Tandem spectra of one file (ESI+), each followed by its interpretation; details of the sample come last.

Spectrum(id="S1", selected_ion_mz=722.6062, mass=np.array([287.2708, 301.2175, 319.2207, 369.3506, 423.3044, 423.3208, 449.3295, 551.5153, 587.4709, 603.5255, 607.5464, 669.5618, 687.5695, 722.6025]), i=np.array([3, 4, 3, 100, 4, 2, 5, 2, 4, 7, 3, 20, 17, 55]), assignment=["", "", "", "C27H45+", "", "", "", "", "", "", "", "C47H73O2+ loss of 2 H2O + NH3", "C47H75O3+ loss of H2O + NH3", "C47H80NO4+ (precursor)"])
ID: Likely the lipid CE 20:4;O2 (C47H76O4, [M+NH4]+). Observed at 8.0 min.

Spectrum(id="S2", selected_ion_mz=240.1713, mass=np.array([84.0810, 84.0939, 85.0412, 106.0352, 127.0439, 127.0862, 149.0235, 155.1333, 156.0782, 181.1289, 195.1206, 198.0854, 198.1265, 240.1713]), i=np.array([3, 2, 49, 3, 3, 100, 5, 3, 3, 5, 6, 12, 6, 17]), assignment=["", "", "", "", "", "C6H11N2O+", "", "", "", "", "", "", "", "C12H22N3O2+ (precursor)"])
ID: Tentative composition C12H22N3O2+. Observed at 8.3 min.

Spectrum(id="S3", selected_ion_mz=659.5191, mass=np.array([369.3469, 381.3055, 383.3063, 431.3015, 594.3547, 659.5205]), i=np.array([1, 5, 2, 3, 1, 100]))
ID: Tentative composition C39H72NaO6+. Another ion of the same compound would help confirm this. Observed at 8.4 min.

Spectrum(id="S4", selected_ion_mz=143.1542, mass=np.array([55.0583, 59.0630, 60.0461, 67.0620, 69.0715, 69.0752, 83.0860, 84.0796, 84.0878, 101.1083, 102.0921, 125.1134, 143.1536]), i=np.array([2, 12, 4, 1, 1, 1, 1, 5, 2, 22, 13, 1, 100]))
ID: C8H19N2+; most likely C8H18N2 as [M+H]+. No structure assigned. Observed at 8.5 min.

Spectrum(id="S5", selected_ion_mz=726.6382, mass=np.array([295.2311, 308.2935, 310.3107, 357.2028, 369.3503, 370.3578, 372.3651, 446.3755, 551.5132, 644.5770, 666.4426, 671.6085, 709.6354, 726.6381]), i=np.array([1, 2, 3, 3, 10, 1, 3, 3, 1, 1, 1, 2, 1, 100]), assignment=["", "C20H38NO+", "C20H40NO+", "C22H29O4+", "C27H45+", "", "", "", "C39H67O+", "C45H74NO+ loss of C2H10O3", "", "", "", "C47H84NO4+ (precursor)"])
ID: Tentative composition C47H84NO4+. This scan alone may not settle the call. Observed at 8.6 min.

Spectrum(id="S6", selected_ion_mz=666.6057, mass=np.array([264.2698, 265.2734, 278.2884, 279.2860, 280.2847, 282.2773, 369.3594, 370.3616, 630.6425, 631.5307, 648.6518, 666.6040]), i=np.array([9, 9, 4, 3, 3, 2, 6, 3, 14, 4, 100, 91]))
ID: Composition C41H80NO5+; not identified further. Another ion of the same compound would help confirm this. Observed at 9.1 min.

Spectrum(id="S7", selected_ion_mz=843.7065, mass=np.array([179.1430, 184.0725, 277.2164, 549.4893, 551.4985, 561.4506, 587.4676, 589.4845, 601.5202, 615.4990, 841.0224, 843.7109]), i=np.array([1, 2, 8, 19, 1, 11, 16, 9, 1, 13, 1, 100]), assignment=["C12H19O+", "", "C18H29O2+", "C35H65O4+", "C35H67O4+", "C35H61O5+", "C37H63O5+", "C37H65O5+", "", "C39H67O5+", "", "C53H95O7+ (precursor)"])
ID: Tentative composition C53H95O7+. Another ion of the same compound would help confirm this. Observed at 9.1 min.

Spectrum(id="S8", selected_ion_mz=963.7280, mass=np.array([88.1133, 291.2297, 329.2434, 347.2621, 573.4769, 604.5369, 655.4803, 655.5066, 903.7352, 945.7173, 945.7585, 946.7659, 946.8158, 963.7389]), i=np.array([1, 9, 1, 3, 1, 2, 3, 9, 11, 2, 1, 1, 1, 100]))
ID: Losses from the precursor: H2O to 945.7173. Low-mass fragments fit 88.1133 C5H14N+. Observed at 9.7 min.

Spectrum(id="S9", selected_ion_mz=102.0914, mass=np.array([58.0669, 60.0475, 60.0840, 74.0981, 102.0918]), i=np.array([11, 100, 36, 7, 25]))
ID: Tentative composition C5H12NO+. Observed at 9.7 min.

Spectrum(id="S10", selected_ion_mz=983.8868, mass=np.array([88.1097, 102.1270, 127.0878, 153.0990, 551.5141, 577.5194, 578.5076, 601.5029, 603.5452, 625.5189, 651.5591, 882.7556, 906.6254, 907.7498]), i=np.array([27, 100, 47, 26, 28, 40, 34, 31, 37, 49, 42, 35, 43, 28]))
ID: Tentative composition C63H116NO6+. The selected precursor is its M+1 isotope peak. Observed at 10.4 min.

Spectrum(id="S11", selected_ion_mz=952.8686, mass=np.array([339.2886, 341.2833, 397.3089, 575.5004, 577.5187, 603.5331, 605.5481, 629.5531, 651.5355, 653.5503, 655.5651, 679.5657, 917.7976, 935.8077]), i=np.array([5, 12, 4, 21, 81, 28, 4, 4, 6, 95, 22, 100, 6, 97]), assignment=["C21H39O3+", "C24H37O+", "C27H41O2+", "C37H67O4+", "C37H69O4+", "C39H71O4+", "C39H73O4+", "C41H73O4+", "", "C43H73O4+", "C43H75O4+", "", "", ""])
ID: Tentative composition C62H114NO5+. Another ion of the same compound would help confirm this. Observed at 10.5 min.

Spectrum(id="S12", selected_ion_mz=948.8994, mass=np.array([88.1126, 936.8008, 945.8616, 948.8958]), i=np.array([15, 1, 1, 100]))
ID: Tentative composition C60H118NO6+. Likely class: Glycerolipids. This scan alone may not settle the call. Observed at 10.8 min.

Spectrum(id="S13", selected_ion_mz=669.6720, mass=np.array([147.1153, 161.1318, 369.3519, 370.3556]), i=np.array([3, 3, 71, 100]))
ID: Ranked ion formulas (unconfirmed): C45H85N2O+ 0.12. Observed at 11.0 min.

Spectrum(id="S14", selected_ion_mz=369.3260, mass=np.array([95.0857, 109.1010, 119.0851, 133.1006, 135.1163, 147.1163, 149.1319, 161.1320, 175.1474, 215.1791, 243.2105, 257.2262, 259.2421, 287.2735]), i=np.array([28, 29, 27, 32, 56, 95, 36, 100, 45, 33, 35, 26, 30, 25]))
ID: Low-mass fragments fit 161.1320 C12H17+, 149.1319 C11H17+, 147.1163 C11H15+, 135.1163 C10H15+, 133.1006 C10H13+, 119.0851 C9H11+, 109.1010 C8H13+, 95.0857 C7H11+. Ranked ion formulas (unconfirmed): C25H41N2+ 0.40. Observed at 11.1 min.

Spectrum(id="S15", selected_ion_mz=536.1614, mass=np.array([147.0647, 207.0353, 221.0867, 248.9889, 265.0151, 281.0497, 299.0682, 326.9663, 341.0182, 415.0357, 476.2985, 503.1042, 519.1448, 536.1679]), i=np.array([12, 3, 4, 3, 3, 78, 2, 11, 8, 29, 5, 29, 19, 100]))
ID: Reads as siloxane background ion. Observed at 11.8 min.

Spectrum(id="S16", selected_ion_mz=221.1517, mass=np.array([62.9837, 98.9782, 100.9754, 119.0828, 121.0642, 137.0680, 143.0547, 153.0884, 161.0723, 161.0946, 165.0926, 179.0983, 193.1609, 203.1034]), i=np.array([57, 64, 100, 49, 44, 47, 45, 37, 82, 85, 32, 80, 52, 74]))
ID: Losses from the precursor: C5H8 to 153.0884. Observed at 14.1 min.

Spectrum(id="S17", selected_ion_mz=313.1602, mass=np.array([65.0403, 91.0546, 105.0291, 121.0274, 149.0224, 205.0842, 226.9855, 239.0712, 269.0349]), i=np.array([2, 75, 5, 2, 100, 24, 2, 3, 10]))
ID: Low-mass fragments fit 91.0546 C7H7+. Often a marker: 91.0546 (benzyl or tropylium); isomers are possible. Ranked ion formulas (unconfirmed): C15H25N2O3S+ 0.11. Observed at 15.1 min.

Spectrum(id="S18", selected_ion_mz=198.1218, mass=np.array([85.0409, 98.9752, 113.0342, 114.0299, 127.0839, 139.0882, 156.0754, 156.0986, 156.1151, 156.9752, 157.0164, 181.0869, 181.1176, 198.1235]), i=np.array([8, 16, 3, 58, 14, 4, 45, 6, 5, 2, 9, 5, 10, 100]), assignment=["", "", "C4H5N2O2+ loss of C5H11N", "C3H4N3O2+ loss of C6H12", "", "", "C6H10N3O2+ loss of C3H6", "", "", "", "", "", "", "C9H16N3O2+ (precursor)"])
ID: C9H16N3O2+; most likely C9H15N3O2 as [M+H]+. No structure assigned. Observed at 15.7 min.

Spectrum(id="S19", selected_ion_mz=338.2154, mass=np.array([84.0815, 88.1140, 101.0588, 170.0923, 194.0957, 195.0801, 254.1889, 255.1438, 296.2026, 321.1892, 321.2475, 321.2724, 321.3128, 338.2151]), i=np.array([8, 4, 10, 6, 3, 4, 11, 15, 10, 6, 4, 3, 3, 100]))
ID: Losses from the precursor: NH3 to 321.1892, C2H2O to 296.2026. Low-mass fragments fit 84.0815 C5H10N+. Often a marker: 84.0815 (lysine or pipecolate immonium); isomers are possible. Observed at 15.9 min.

Spectrum(id="S20", selected_ion_mz=144.1376, mass=np.array([60.0468, 102.0916, 144.1374]), i=np.array([48, 100, 21]), assignment=["", "C5H12NO+ loss of C3H6", "C8H18NO+ (precursor)"])
ID: C8H18NO+; most likely C8H17NO as [M+H]+. No structure assigned. Observed at 17.4 min.
Possible structures for C8H17NO [M+H]+ (probability): N,N-di(propan-2-yl)acetamide, CC(=O)N(C(C)C)C(C)C (12%); 1-[di(propan-2-yl)amino]ethenol, C=C(O)N(C(C)C)C(C)C (4%); N-hexyl-N-methylformamide, CCCCCCN(C)C=O (3%); not listed (81%)

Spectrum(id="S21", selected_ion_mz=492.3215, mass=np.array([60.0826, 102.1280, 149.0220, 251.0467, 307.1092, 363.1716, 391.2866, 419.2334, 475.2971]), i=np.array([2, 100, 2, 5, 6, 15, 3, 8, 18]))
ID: Low-mass fragments fit 102.1280 C6H16N+. Ranked ion formulas (unconfirmed): C30H42N3O3+ 0.45. Observed at 17.6 min.

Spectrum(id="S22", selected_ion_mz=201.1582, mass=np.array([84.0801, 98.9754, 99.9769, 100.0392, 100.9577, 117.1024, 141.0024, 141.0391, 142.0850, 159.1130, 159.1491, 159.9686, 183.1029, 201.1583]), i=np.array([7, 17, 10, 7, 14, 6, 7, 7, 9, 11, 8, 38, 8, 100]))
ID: Tentative composition C10H21N2O2+. This spectrum alone may not be enough to confirm it. Observed at 17.8 min.

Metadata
Sample origin: Homo sapiens
Sample metadata: material: plasma
Dataset: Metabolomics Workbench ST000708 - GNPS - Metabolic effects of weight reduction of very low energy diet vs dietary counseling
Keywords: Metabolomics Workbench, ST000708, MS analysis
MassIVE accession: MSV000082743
